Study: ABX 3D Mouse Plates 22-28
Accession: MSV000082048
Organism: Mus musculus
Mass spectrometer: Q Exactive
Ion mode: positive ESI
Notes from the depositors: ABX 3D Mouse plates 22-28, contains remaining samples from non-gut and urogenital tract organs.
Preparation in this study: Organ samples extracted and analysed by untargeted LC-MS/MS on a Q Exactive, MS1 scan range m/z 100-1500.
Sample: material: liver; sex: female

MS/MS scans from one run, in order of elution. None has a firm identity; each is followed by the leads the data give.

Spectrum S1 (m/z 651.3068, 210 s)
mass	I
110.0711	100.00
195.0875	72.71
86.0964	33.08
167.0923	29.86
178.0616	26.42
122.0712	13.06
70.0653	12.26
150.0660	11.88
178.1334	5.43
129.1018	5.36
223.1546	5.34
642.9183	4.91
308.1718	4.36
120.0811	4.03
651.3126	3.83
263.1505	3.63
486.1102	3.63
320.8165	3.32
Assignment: Fragments with one fitting formula: 122.0712 C6H8N3+, 110.0711 C5H8N3+, 86.0964 C5H12N+, 70.0653 C4H8N+. Often a marker: 110.0711 (histidine immonium), 86.0964 (leucine or isoleucine immonium); isomers are possible.

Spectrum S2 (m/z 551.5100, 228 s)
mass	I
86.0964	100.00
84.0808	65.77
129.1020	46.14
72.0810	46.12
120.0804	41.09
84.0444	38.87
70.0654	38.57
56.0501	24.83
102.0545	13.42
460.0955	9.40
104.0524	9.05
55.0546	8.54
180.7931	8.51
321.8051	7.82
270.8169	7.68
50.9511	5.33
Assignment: Fragments with one fitting formula: 129.1020 C6H13N2O+, 120.0804 C8H10N+, 102.0545 C4H8NO2+, 86.0964 C5H12N+, 84.0808 C5H10N+, 84.0444 C4H6NO+, 72.0810 C4H10N+, 70.0654 C4H8N+, 56.0501 C3H6N+, 55.0546 C4H7+. Often a marker: 120.0804 (phenylalanine immonium), 86.0964 (leucine or isoleucine immonium), 84.0808 (lysine or pipecolate immonium); isomers are possible.

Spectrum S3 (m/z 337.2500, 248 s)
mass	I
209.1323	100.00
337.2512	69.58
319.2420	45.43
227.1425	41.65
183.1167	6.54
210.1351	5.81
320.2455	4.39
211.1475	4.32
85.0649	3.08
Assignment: Best ion formula, uncertain: C24H33O+.
Assigned peaks: 183.1167: C14H15+; 209.1323: C16H17+; 211.1475: C16H19+; 227.1425: C16H19O+; 319.2420: C24H31+ (H2O lost); 337.2512: C24H33O+ (precursor)

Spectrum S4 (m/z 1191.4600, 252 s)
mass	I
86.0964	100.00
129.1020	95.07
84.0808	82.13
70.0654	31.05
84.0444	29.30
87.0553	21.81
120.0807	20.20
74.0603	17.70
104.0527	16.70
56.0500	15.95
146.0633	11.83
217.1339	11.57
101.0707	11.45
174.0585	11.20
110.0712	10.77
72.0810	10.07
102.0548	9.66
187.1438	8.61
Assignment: Fragments with one fitting formula: 129.1020 C6H13N2O+, 120.0807 C8H10N+, 110.0712 C5H8N3+, 102.0548 C4H8NO2+, 101.0707 C4H9N2O+, 87.0553 C3H7N2O+, 86.0964 C5H12N+, 84.0808 C5H10N+, 84.0444 C4H6NO+, 74.0603 C3H8NO+, 72.0810 C4H10N+, 70.0654 C4H8N+, 56.0500 C3H6N+. Often a marker: 120.0807 (phenylalanine immonium), 86.0964 (leucine or isoleucine immonium), 84.0808 (lysine or pipecolate immonium); isomers are possible.

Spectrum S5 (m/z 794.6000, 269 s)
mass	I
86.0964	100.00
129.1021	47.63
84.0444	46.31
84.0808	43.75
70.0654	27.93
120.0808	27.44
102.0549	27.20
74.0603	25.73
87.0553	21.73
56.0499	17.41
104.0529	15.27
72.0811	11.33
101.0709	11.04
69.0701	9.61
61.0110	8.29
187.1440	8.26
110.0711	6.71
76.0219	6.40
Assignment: Fragments with one fitting formula: 129.1021 C6H13N2O+, 120.0808 C8H10N+, 110.0711 C5H8N3+, 102.0549 C4H8NO2+, 101.0709 C4H9N2O+, 87.0553 C3H7N2O+, 86.0964 C5H12N+, 84.0808 C5H10N+, 84.0444 C4H6NO+, 74.0603 C3H8NO+, 72.0811 C4H10N+, 70.0654 C4H8N+, 69.0701 C5H9+, 56.0499 C3H6N+. Often a marker: 120.0808 (phenylalanine immonium), 86.0964 (leucine or isoleucine immonium), 84.0808 (lysine or pipecolate immonium); isomers are possible.

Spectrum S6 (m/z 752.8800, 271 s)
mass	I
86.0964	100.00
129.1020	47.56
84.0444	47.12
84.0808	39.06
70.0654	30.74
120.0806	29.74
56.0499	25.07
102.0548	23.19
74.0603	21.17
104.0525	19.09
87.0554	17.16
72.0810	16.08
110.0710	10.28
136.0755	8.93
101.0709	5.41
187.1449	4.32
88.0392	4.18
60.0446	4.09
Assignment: Fragments with one fitting formula: 136.0755 C8H10NO+, 129.1020 C6H13N2O+, 120.0806 C8H10N+, 110.0710 C5H8N3+, 102.0548 C4H8NO2+, 101.0709 C4H9N2O+, 87.0554 C3H7N2O+, 86.0964 C5H12N+, 84.0808 C5H10N+, 84.0444 C4H6NO+, 74.0603 C3H8NO+, 72.0810 C4H10N+, 70.0654 C4H8N+, 56.0499 C3H6N+. Often a marker: 120.0806 (phenylalanine immonium), 86.0964 (leucine or isoleucine immonium), 84.0808 (lysine or pipecolate immonium); isomers are possible.

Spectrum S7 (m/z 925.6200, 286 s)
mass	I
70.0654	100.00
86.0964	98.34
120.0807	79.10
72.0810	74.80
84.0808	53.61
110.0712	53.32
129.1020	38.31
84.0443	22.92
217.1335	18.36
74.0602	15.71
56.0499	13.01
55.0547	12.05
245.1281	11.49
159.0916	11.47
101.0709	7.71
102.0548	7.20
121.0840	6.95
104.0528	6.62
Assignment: Fragments with one fitting formula: 159.0916 C10H11N2+, 129.1020 C6H13N2O+, 120.0807 C8H10N+, 110.0712 C5H8N3+, 102.0548 C4H8NO2+, 101.0709 C4H9N2O+, 86.0964 C5H12N+, 84.0808 C5H10N+, 84.0443 C4H6NO+, 74.0602 C3H8NO+, 72.0810 C4H10N+, 70.0654 C4H8N+, 56.0499 C3H6N+, 55.0547 C4H7+. Often a marker: 120.0807 (phenylalanine immonium), 110.0712 (histidine immonium), 86.0964 (leucine or isoleucine immonium); isomers are possible.

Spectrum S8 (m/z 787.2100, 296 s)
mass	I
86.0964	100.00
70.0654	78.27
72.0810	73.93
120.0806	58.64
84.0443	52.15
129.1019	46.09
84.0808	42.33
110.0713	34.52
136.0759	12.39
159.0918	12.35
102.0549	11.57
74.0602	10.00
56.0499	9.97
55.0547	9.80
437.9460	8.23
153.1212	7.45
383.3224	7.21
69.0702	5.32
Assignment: Fragments with one fitting formula: 159.0918 C10H11N2+, 136.0759 C8H10NO+, 129.1019 C6H13N2O+, 120.0806 C8H10N+, 110.0713 C5H8N3+, 102.0549 C4H8NO2+, 86.0964 C5H12N+, 84.0808 C5H10N+, 84.0443 C4H6NO+, 74.0602 C3H8NO+, 72.0810 C4H10N+, 70.0654 C4H8N+, 69.0702 C5H9+, 56.0499 C3H6N+, 55.0547 C4H7+. Often a marker: 120.0806 (phenylalanine immonium), 110.0713 (histidine immonium), 86.0964 (leucine or isoleucine immonium); isomers are possible.

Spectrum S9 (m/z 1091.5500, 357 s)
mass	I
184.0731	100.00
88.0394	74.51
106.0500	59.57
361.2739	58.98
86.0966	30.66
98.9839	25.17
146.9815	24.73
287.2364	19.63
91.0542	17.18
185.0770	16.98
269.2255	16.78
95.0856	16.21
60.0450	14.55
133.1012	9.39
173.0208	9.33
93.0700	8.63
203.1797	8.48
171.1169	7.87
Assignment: Fragments with one fitting formula: 171.1169 C13H15+, 133.1012 C10H13+, 106.0500 C3H8NO3+, 95.0856 C7H11+, 93.0700 C7H9+, 91.0542 C7H7+, 88.0394 C3H6NO2+, 86.0966 C5H12N+, 60.0450 C2H6NO+. Often a marker: 91.0542 (benzyl or tropylium); isomers are possible.

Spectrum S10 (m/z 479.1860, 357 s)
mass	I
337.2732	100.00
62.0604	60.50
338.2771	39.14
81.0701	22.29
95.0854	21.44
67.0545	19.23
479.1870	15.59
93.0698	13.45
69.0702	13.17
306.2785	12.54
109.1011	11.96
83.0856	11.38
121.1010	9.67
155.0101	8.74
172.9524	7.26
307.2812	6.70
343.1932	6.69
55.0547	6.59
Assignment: Fragments with one fitting formula: 121.1010 C9H13+, 109.1011 C8H13+, 95.0854 C7H11+, 93.0698 C7H9+, 83.0856 C6H11+, 81.0701 C6H9+, 69.0702 C5H9+, 67.0545 C5H7+, 62.0604 C2H8NO+, 55.0547 C4H7+.

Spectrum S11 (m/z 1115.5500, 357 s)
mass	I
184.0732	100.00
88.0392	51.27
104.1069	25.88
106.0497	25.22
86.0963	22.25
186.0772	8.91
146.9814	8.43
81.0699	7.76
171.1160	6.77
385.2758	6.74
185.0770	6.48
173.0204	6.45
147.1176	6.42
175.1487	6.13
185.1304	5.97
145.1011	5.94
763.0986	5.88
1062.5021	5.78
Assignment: Fragments with one fitting formula: 171.1160 C13H15+, 145.1011 C11H13+, 106.0497 C3H8NO3+, 104.1069 C5H14NO+, 88.0392 C3H6NO2+, 86.0963 C5H12N+, 81.0699 C6H9+. Often a marker: 104.1069 (choline); isomers are possible.

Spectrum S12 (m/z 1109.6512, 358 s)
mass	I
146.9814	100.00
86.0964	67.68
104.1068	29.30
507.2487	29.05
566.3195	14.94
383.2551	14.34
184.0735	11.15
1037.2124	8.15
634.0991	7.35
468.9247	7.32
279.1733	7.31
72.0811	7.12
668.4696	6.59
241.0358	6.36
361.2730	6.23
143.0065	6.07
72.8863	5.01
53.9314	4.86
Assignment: Best ion formula, uncertain: C56H100N2NaO14P2+. Class: Glycerophospholipids.
Assigned peaks: 72.0811: C4H10N+; 86.0964: C5H12N+; 104.1068: C5H14NO+; 143.0065: C2H4N2NaO4+; 146.9814: C2H5NaO4P+; 241.0358: C5H16NaO5P2+

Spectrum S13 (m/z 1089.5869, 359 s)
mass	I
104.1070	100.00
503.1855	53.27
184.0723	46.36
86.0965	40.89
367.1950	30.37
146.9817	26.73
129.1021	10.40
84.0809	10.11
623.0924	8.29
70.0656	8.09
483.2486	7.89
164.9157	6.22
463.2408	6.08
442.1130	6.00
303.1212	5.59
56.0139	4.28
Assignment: Fragments with one fitting formula: 129.1021 C6H13N2O+, 104.1070 C5H14NO+, 86.0965 C5H12N+, 84.0809 C5H10N+, 70.0656 C4H8N+. Often a marker: 104.1070 (choline); isomers are possible.

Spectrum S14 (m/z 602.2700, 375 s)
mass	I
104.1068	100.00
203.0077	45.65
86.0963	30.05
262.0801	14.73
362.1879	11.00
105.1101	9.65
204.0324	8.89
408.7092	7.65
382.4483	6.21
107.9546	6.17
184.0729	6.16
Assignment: Fragments with one fitting formula: 104.1068 C5H14NO+, 86.0963 C5H12N+. Often a marker: 104.1068 (choline); isomers are possible. Formula candidates: C30H40N3O10+, score 0.12.

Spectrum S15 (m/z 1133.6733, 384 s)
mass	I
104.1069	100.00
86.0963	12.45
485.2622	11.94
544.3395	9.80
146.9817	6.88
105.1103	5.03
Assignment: Fragments with one fitting formula: 104.1069 C5H14NO+, 86.0963 C5H12N+. Often a marker: 104.1069 (choline); isomers are possible.
